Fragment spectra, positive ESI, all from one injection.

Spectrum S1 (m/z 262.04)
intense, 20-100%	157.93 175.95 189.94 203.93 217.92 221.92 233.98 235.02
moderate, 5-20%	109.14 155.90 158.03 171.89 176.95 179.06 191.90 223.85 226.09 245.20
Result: Likely inorganic or metal-containing ion. It comes off at 207 s.

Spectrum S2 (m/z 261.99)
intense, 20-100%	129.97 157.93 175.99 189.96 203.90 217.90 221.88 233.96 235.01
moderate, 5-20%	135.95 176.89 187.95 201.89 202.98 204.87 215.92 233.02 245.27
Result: Likely inorganic or metal-containing ion. It comes off at 203 s.

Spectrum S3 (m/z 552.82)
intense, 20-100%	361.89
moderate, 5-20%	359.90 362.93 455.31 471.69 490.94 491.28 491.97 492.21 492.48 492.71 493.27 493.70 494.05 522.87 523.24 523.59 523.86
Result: Likely inorganic or metal-containing ion. It comes off at 1096 s.

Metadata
Source: Fungi
Instrument: amaZon X
Preparation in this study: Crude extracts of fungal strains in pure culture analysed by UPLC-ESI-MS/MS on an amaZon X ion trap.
Material: crude extract of pure fungal culture
Setting: root endosphere isolate
Method: UPLC-ESI-MS/MS, amaZon X
Project: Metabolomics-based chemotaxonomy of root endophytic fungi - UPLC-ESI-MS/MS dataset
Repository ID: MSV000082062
